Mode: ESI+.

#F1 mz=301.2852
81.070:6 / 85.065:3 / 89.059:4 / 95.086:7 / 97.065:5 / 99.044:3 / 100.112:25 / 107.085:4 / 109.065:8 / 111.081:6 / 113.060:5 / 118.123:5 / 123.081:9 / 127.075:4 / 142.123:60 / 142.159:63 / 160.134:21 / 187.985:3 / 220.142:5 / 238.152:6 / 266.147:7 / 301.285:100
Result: Tentative composition C17H37N2O2+. Another ion of the same compound would help confirm this. Eluted at 399 s.
Peak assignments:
- 81.070: C6H9+
- 85.065: C5H9O+
- 95.086: C7H11+
- 97.065: C6H9O+
- 99.044: C5H7O2+
- 100.112: C6H14N+
- 107.085: C8H11+ (loss of C9H26N2O2)
- 109.065: C7H9O+ (loss of C10H28N2O)
- 111.081: C7H11O+ (loss of C10H26N2O)
- 113.060: C6H9O2+ (loss of C11H28N2)
- 118.123: C6H16NO+ (loss of C11H21NO)
- 123.081: C8H11O+ (loss of C9H26N2O)
- 127.075: C7H11O2+ (loss of C10H26N2)
- 142.123: C8H16NO+ (loss of C9H21NO)
- 142.159: C9H20N+ (loss of C8H17NO2)
- 160.134: C8H18NO2+ (loss of C9H19N)
- 301.285: precursor

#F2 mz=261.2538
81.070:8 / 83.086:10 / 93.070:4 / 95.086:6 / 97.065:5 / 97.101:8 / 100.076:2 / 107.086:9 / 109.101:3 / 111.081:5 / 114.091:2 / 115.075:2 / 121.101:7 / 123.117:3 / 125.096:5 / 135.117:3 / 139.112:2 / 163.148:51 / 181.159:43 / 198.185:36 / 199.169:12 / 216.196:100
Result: Tentative composition C14H33N2O2+. Eluted at 397 s.
Peak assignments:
- 81.070: C6H9+ (loss of C8H24N2O2)
- 83.086: C6H11+ (loss of C8H22N2O2)
- 95.086: C7H11+ (loss of C7H22N2O2)
- 97.065: C6H9O+ (loss of C8H24N2O)
- 97.101: C7H13+ (loss of C7H20N2O2)
- 107.086: C8H11+ (loss of C6H22N2O2)
- 111.081: C7H11O+ (loss of C7H22N2O)
- 121.101: C9H13+ (loss of C5H20N2O2)
- 125.096: C8H13O+ (loss of C6H20N2O)
- 198.185: C12H24NO+ (loss of C2H9NO)
- 216.196: C12H26NO2+ (loss of C2H7N)

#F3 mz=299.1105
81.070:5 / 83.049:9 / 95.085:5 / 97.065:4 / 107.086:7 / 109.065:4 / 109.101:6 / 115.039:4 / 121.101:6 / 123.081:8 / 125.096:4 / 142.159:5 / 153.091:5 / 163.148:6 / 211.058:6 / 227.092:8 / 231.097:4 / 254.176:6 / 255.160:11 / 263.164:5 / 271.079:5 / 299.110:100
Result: Composition C12H20NaO7+; not identified further. Another ion of the same compound would help confirm this. Eluted at 409 s.
Peak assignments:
- 81.070: C6H9+
- 83.049: C5H7O+
- 95.085: C7H11+
- 97.065: C6H9O+
- 107.086: C8H11+ (loss of C4H9NaO7)
- 109.065: C7H9O+ (loss of C5H11NaO6)
- 109.101: C8H13+ (loss of C4H7NaO7)
- 115.039: C5H7O3+ (loss of C7H13NaO4)
- 121.101: C9H13+ (loss of C3H7NaO7)
- 123.081: C8H11O+ (loss of C4H9NaO6)
- 125.096: C8H13O+ (loss of C4H7NaO6)
- 153.091: C9H13O2+ (loss of C3H7NaO5)
- 211.058: C8H12NaO5+ (loss of C4H8O2)
- 227.092: C11H15O5+ (loss of CH5NaO2)
- 271.079: C10H16NaO7+ (loss of C2H4)
- 299.110: precursor

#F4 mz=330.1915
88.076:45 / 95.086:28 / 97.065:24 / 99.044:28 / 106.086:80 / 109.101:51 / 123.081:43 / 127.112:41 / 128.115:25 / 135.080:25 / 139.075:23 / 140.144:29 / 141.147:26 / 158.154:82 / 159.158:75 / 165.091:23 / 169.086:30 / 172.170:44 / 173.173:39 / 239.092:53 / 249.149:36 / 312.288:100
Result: Tentative composition C16H28NO6+. Eluted at 422 s.
Possible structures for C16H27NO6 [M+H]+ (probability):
- 0.24 Gabapentin enacarbil, CC(OC(=O)NCC1(CC(=O)O)CCCCC1)OC(=O)C(C)C
- 0.76 other
Peak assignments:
- 88.076: C4H10NO+
- 95.086: C7H11+
- 97.065: C6H9O+
- 99.044: C5H7O2+
- 106.086: C4H12NO2+
- 109.101: C8H13+
- 123.081: C8H11O+
- 127.112: C8H15O+
- 135.080: C9H11O+ (loss of C7H17NO5)
- 139.075: C8H11O2+ (loss of C8H17NO4)
- 140.144: C9H18N+ (loss of C7H10O6)
- 158.154: C9H20NO+ (loss of C7H8O5)
- 165.091: C10H13O2+ (loss of C6H15NO4)
- 169.086: C9H13O3+ (loss of C7H15NO3)
- 172.170: C10H22NO+ (loss of C6H6O5)
- 249.149: C15H21O3+ (loss of CH7NO3)

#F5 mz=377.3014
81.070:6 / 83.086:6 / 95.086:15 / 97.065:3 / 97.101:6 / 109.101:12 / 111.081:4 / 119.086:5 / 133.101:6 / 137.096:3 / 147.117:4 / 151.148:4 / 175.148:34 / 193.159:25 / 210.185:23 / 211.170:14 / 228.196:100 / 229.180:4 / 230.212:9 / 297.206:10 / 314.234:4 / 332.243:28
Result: Losses from the precursor: C2H7N to 332.243. Low-mass fragments fit 133.101 C10H13+, 119.086 C9H11+, 109.101 C8H13+, 97.101 C7H13+, 95.086 C7H11+, 83.086 C6H11+, 81.070 C6H9+. Ranked ion formulas (unconfirmed): C19H41N2O5+ 0.35. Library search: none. Eluted at 410 s.

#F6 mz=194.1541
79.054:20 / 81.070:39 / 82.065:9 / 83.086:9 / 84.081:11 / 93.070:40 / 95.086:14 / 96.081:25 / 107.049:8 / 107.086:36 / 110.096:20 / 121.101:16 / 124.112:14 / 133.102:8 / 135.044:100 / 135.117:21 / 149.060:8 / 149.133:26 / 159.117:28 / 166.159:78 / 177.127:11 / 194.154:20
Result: Composition C12H20NO+; not identified further. Eluted at 388 s.
Peak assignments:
- 79.054: C6H7+ (loss of C6H13NO)
- 81.070: C6H9+ (loss of C6H11NO)
- 82.065: C5H8N+ (loss of C7H12O)
- 83.086: C6H11+ (loss of C6H9NO)
- 84.081: C5H10N+ (loss of C7H10O)
- 93.070: C7H9+ (loss of C5H11NO)
- 95.086: C7H11+ (loss of C5H9NO)
- 96.081: C6H10N+ (loss of C6H10O)
- 107.049: C7H7O+ (loss of C5H13N)
- 107.086: C8H11+ (loss of C4H9NO)
- 110.096: C7H12N+ (loss of C5H8O)
- 121.101: C9H13+ (loss of C3H7NO)
- 124.112: C8H14N+ (loss of C4H6O)
- 133.102: C10H13+ (loss of C2H7NO)
- 135.117: C10H15+ (loss of C2H5NO)
- 149.133: C11H17+ (loss of CH3NO)
- 159.117: C12H15+ (loss of H2O + NH3)
- 166.159: C11H20N+ (loss of CO)
- 177.127: C12H17O+ (loss of NH3)
- 194.154: precursor

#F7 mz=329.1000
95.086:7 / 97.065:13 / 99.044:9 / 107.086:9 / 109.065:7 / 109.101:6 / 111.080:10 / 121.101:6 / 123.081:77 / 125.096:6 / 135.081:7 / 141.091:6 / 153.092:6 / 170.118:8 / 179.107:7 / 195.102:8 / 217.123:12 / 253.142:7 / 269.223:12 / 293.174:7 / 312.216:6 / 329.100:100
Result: Tentative composition C16H18NaO6+. Eluted at 395 s.
Peak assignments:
- 95.086: C7H11+
- 97.065: C6H9O+
- 99.044: C5H7O2+
- 107.086: C8H11+
- 109.065: C7H9O+
- 109.101: C8H13+
- 111.080: C7H11O+
- 121.101: C9H13+
- 123.081: C8H11O+
- 125.096: C8H13O+
- 135.081: C9H11O+ (loss of C7H7NaO5)
- 141.091: C8H13O2+ (loss of C8H5NaO4)
- 153.092: C9H13O2+ (loss of C7H5NaO4)
- 179.107: C11H15O2+ (loss of C5H3NaO4)
- 195.102: C11H15O3+ (loss of C5H3NaO3)
- 217.123: C14H17O2+ (loss of C2HNaO4)
- 329.100: precursor

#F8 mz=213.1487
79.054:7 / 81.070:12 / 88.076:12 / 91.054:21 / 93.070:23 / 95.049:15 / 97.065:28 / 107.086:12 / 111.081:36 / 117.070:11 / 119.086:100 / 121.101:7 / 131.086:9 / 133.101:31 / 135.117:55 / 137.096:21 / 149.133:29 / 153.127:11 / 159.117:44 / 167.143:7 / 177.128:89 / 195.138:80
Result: Likely formula C12H20O3 ([M+H]+, ion C12H21O3+). Eluted at 422 s.
Peak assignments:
- 79.054: C6H7+ (loss of C6H14O3)
- 81.070: C6H9+ (loss of C6H12O3)
- 91.054: C7H7+ (loss of C5H14O3)
- 93.070: C7H9+ (loss of C5H12O3)
- 95.049: C6H7O+ (loss of C6H14O2)
- 97.065: C6H9O+ (loss of C6H12O2)
- 107.086: C8H11+ (loss of C4H10O3)
- 111.081: C7H11O+ (loss of C5H10O2)
- 117.070: C9H9+ (loss of C3H12O3)
- 119.086: C9H11+ (loss of C3H10O3)
- 121.101: C9H13+ (loss of C3H8O3)
- 131.086: C10H11+ (loss of C2H10O3)
- 133.101: C10H13+ (loss of C2H8O3)
- 135.117: C10H15+ (loss of C2H6O3)
- 137.096: C9H13O+ (loss of C3H8O2)
- 149.133: C11H17+ (loss of CH2O2 + H2O)
- 153.127: C10H17O+ (loss of C2H4O2)
- 159.117: C12H15+ (loss of 3 H2O)
- 167.143: C11H19O+ (loss of CH2O2)
- 177.128: C12H17O+ (loss of 2 H2O)
- 195.138: C12H19O2+ (loss of H2O)

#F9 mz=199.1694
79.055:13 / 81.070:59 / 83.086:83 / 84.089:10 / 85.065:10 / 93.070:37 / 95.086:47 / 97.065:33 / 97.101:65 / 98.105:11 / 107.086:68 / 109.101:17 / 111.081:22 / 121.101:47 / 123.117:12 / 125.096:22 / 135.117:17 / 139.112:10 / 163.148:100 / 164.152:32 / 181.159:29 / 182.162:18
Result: Tentatively 5-Dodecanolide, CCCCCCCC1CCCC(=O)O1 (C12H22O2, [M+H]+). Eluted at 396 s.
Possible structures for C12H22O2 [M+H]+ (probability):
- 0.69 5-Dodecanolide, CCCCCCCC1CCCC(=O)O1
- 0.05 gamma-Dodecalactone, CCCCCCCCC1CCC(=O)O1
- 0.05 7-Hexyloxepan-2-one, CCCCCCC1CCCCC(=O)O1
- 0.21 other
Peak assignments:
- 79.055: C6H7+ (loss of C6H16O2)
- 81.070: C6H9+ (loss of C6H14O2)
- 83.086: C6H11+ (loss of C6H12O2)
- 85.065: C5H9O+ (loss of C7H14O)
- 93.070: C7H9+ (loss of C5H14O2)
- 95.086: C7H11+ (loss of C5H12O2)
- 97.065: C6H9O+ (loss of C6H14O)
- 97.101: C7H13+ (loss of C5H10O2)
- 107.086: C8H11+ (loss of C4H12O2)
- 109.101: C8H13+ (loss of C4H10O2)
- 111.081: C7H11O+ (loss of C5H12O)
- 121.101: C9H13+ (loss of C3H10O2)
- 123.117: C9H15+ (loss of C3H8O2)
- 125.096: C8H13O+ (loss of C4H10O)
- 135.117: C10H15+ (loss of C2H8O2)
- 139.112: C9H15O+ (loss of C3H8O)
- 163.148: C12H19+ (loss of 2 H2O)
- 181.159: C12H21O+ (loss of H2O)

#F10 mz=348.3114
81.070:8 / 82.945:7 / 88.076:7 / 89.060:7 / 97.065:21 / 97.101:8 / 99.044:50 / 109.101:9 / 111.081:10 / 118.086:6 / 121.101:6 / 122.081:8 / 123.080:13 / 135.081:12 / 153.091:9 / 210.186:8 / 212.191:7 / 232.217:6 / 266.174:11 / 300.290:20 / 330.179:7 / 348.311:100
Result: Tentative composition C19H42NO4+. Another ion of the same compound would help confirm this. Eluted at 426 s.
Peak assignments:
- 81.070: C6H9+
- 88.076: C4H10NO+
- 97.065: C6H9O+
- 97.101: C7H13+
- 99.044: C5H7O2+
- 109.101: C8H13+
- 111.081: C7H11O+
- 118.086: C5H12NO2+
- 121.101: C9H13+
- 122.081: C4H12NO3+
- 123.080: C8H11O+
- 135.081: C9H11O+
- 153.091: C9H13O2+ (loss of C10H29NO2)
- 300.290: C18H38NO2+ (loss of CH4O2)
- 348.311: precursor

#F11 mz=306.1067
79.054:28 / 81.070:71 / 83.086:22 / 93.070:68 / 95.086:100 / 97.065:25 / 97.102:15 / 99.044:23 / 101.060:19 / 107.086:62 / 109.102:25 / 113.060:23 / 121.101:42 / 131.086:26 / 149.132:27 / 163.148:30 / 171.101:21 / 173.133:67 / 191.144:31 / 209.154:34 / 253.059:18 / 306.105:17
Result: Likely formula C13H21BrO2 ([M+NH4]+, ion C13H25BrNO2+). Eluted at 416 s.
Peak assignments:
- 79.054: C6H7+
- 81.070: C6H9+
- 83.086: C6H11+
- 93.070: C7H9+
- 95.086: C7H11+
- 97.065: C6H9O+
- 97.102: C7H13+
- 99.044: C5H7O2+
- 101.060: C5H9O2+
- 107.086: C8H11+ (loss of C5H14BrNO2)
- 109.102: C8H13+ (loss of C5H12BrNO2)
- 113.060: C6H9O2+ (loss of C7H16BrN)
- 121.101: C9H13+ (loss of C4H12BrNO2)
- 131.086: C10H11+ (loss of C3H14BrNO2)
- 149.132: C11H17+ (loss of C2H8BrNO2)
- 163.148: C12H19+ (loss of CH6BrNO2)
- 253.059: C13H18Br+ (loss of 2 H2O + NH3)
- 306.105: precursor

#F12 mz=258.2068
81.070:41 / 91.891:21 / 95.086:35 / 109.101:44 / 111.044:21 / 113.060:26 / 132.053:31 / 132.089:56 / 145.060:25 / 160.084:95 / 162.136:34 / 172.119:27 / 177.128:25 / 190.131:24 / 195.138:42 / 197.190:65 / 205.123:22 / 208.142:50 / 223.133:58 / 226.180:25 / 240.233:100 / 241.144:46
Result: Tentative composition C14H28NO3+. Eluted at 423 s.

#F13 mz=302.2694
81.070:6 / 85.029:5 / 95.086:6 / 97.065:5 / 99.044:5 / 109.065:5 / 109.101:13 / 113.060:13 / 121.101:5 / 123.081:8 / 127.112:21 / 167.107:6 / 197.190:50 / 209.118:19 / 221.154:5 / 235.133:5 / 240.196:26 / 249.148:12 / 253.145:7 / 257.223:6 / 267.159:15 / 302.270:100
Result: Tentative composition C17H36NO3+. Eluted at 402 s.
Peak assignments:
- 81.070: C6H9+
- 85.029: C4H5O2+
- 95.086: C7H11+
- 97.065: C6H9O+
- 99.044: C5H7O2+
- 109.065: C7H9O+ (loss of C10H27NO2)
- 109.101: C8H13+ (loss of C9H23NO3)
- 113.060: C6H9O2+ (loss of C11H27NO)
- 121.101: C9H13+ (loss of C8H23NO3)
- 123.081: C8H11O+ (loss of C9H25NO2)
- 127.112: C8H15O+ (loss of C9H21NO2)
- 197.190: C13H25O+ (loss of C4H11NO2)
- 240.196: C14H26NO2+ (loss of C3H10O)
- 302.270: precursor

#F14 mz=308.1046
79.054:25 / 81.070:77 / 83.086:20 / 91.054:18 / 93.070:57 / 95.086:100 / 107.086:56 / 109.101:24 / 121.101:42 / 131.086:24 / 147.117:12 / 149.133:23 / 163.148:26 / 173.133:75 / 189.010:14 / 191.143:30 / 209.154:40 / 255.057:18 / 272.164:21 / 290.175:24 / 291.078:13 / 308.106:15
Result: Losses from the precursor: NH3 to 291.078. Ranked ion formulas (unconfirmed): C15H19NO4P+ 0.74. Assuming C15H19NO4P+: fragments: 291.078 C15H16O4P+, 191.143 C13H19O+, 173.133 C13H17+, 163.148 C12H19+, 149.133 C11H17+, 147.117 C11H15+, 131.086 C10H11+, 121.101 C9H13+, 109.101 C8H13+, 107.086 C8H11+, 95.086 C7H11+, 93.070 C7H9+, 91.054 C7H7+, 83.086 C6H11+, 81.070 C6H9+, 79.054 C6H7+. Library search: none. Eluted at 415 s.

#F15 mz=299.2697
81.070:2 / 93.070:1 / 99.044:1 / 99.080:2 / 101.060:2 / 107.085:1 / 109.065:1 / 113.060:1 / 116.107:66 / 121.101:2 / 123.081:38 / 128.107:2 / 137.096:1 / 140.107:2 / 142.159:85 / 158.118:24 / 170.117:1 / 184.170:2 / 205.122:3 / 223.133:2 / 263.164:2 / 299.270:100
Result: Tentative composition C17H35N2O2+. Another ion of the same compound would help confirm this. Eluted at 415 s.
Peak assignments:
- 116.107: C6H14NO+ (loss of C11H21NO)
- 123.081: C8H11O+ (loss of C9H24N2O)
- 142.159: C9H20N+ (loss of C8H15NO2)
- 158.118: C8H16NO2+ (loss of C9H19N)
- 299.270: precursor

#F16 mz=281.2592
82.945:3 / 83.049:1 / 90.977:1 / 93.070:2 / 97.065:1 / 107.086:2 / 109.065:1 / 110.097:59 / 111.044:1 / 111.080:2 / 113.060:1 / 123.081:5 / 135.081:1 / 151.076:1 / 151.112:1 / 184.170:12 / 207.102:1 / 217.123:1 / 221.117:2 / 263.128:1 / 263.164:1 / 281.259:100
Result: Likely formula C17H32N2O ([M+H]+, ion C17H33N2O+). Eluted at 400 s.
Peak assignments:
- 110.097: C7H12N+ (loss of C10H21NO)
- 123.081: C8H11O+ (loss of C9H22N2)
- 184.170: C11H22NO+ (loss of C6H11N)
- 281.259: precursor

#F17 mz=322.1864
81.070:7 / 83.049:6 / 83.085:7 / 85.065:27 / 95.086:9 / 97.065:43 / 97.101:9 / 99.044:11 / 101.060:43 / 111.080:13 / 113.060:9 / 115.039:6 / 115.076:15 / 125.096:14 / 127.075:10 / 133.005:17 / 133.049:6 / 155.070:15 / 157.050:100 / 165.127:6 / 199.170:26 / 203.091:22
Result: Tentative composition C14H28NO7+. Eluted at 406 s.
Peak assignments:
- 81.070: C6H9+
- 83.049: C5H7O+
- 83.085: C6H11+
- 85.065: C5H9O+
- 95.086: C7H11+
- 97.065: C6H9O+
- 97.101: C7H13+
- 99.044: C5H7O2+
- 101.060: C5H9O2+
- 111.080: C7H11O+
- 113.060: C6H9O2+
- 115.039: C5H7O3+
- 115.076: C6H11O2+
- 125.096: C8H13O+ (loss of C6H15NO6)
- 127.075: C7H11O2+ (loss of C7H17NO5)
- 133.049: C5H9O4+ (loss of C9H19NO3)
- 155.070: C8H11O3+ (loss of C6H17NO4)
- 157.050: C7H9O4+ (loss of C7H19NO3)
- 165.127: C11H17O+ (loss of C3H11NO6)
- 199.170: C12H23O2+ (loss of C2H5NO5)
- 203.091: C9H15O5+ (loss of C5H13NO2)

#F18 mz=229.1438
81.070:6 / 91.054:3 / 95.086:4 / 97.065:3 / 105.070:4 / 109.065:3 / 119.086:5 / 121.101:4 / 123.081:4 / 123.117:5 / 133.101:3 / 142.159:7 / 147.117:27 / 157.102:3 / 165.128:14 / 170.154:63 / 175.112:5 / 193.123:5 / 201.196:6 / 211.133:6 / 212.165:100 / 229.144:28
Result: Tentative composition C12H21O4+. Much of the strong signal is not assigned to this ion. Eluted at 410 s.

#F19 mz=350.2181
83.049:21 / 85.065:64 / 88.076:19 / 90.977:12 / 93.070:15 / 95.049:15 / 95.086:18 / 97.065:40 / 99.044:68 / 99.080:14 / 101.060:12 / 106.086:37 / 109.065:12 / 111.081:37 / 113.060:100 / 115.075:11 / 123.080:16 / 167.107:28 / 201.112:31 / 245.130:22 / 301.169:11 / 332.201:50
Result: Ranked ion formulas (unconfirmed): C16H32NO7+ 0.67. Assuming C16H32NO7+: fragment formulas: 201.112 C10H17O4+, 167.107 C10H15O2+, 123.080 C8H11O+, 115.075 C6H11O2+, 113.060 C6H9O2+, 111.081 C7H11O+, 109.065 C7H9O+, 101.060 C5H9O2+, 99.080 C6H11O+, 99.044 C5H7O2+, 97.065 C6H9O+, 95.086 C7H11+, 95.049 C6H7O+, 93.070 C7H9+, 85.065 C5H9O+, 83.049 C5H7O+. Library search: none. Eluted at 411 s.

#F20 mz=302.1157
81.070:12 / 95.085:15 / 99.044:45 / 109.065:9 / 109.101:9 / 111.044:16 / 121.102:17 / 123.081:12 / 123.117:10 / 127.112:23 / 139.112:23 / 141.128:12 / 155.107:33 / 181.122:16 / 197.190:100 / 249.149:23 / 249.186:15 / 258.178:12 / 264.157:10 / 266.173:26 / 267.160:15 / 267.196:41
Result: Low-mass fragments fit 155.107 C9H15O2+, 141.128 C9H17O+, 139.112 C9H15O+, 127.112 C8H15O+, 123.117 C9H15+, 123.081 C8H11O+, 121.102 C9H13+, 111.044 C6H7O2+, 109.101 C8H13+, 109.065 C7H9O+, 99.044 C5H7O2+, 95.085 C7H11+, 81.070 C6H9+. No confident formula. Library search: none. Eluted at 425 s.

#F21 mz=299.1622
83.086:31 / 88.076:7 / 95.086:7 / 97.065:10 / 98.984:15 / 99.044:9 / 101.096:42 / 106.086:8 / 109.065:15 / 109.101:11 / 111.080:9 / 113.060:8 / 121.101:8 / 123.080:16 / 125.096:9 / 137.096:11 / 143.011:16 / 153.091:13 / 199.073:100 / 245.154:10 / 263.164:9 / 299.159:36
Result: Tentatively Bis(2-butoxyethyl) hydrogen phosphate, CCCCOCCOP(=O)(O)OCCOCCCC (C12H27O6P, [M+H]+). Eluted at 393 s.
Possible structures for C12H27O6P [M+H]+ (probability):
- 0.55 Bis(2-butoxyethyl) hydrogen phosphate, CCCCOCCOP(=O)(O)OCCOCCCC
- 0.45 other
Peak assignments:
- 83.086: C6H11+
- 95.086: C7H11+
- 97.065: C6H9O+
- 98.984: H4O4P+
- 99.044: C5H7O2+
- 101.096: C6H13O+ (loss of C6H15O5P)
- 109.065: C7H9O+ (loss of C5H19O5P)
- 109.101: C8H13+ (loss of C4H15O6P)
- 111.080: C7H11O+ (loss of C5H17O5P)
- 113.060: C6H9O2+ (loss of C6H19O4P)
- 121.101: C9H13+ (loss of C3H15O6P)
- 123.080: C8H11O+ (loss of C4H17O5P)
- 125.096: C8H13O+ (loss of C4H15O5P)
- 137.096: C9H13O+ (loss of C3H15O5P)
- 143.011: C2H8O5P+ (loss of C10H20O)
- 153.091: C9H13O2+ (loss of C3H15O4P)
- 199.073: C6H16O5P+ (loss of C6H12O)
- 299.159: precursor

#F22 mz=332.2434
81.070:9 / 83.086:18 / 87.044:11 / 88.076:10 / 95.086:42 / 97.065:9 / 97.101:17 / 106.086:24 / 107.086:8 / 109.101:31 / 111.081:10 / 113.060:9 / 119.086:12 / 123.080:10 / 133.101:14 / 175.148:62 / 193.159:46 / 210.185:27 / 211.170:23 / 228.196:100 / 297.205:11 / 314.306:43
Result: Tentative composition C17H34NO5+. Eluted at 420 s.
Peak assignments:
- 81.070: C6H9+
- 83.086: C6H11+
- 87.044: C4H7O2+
- 95.086: C7H11+
- 97.065: C6H9O+
- 97.101: C7H13+
- 107.086: C8H11+
- 109.101: C8H13+
- 111.081: C7H11O+
- 113.060: C6H9O2+
- 119.086: C9H11+
- 123.080: C8H11O+
- 133.101: C10H13+ (loss of C7H21NO5)
- 175.148: C13H19+ (loss of C4H15NO5)
- 210.185: C13H24NO+ (loss of C4H10O4)
- 211.170: C13H23O2+ (loss of C4H11NO3)
- 228.196: C13H26NO2+ (loss of C4H8O3)

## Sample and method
Source given for the study: Ocean Environmental Samples
Instrument: Q Exactive
Sample metadata: method: Q Exactive LC-MS
Dataset: 220420 PlumesBlooms EnvMetabOrbi
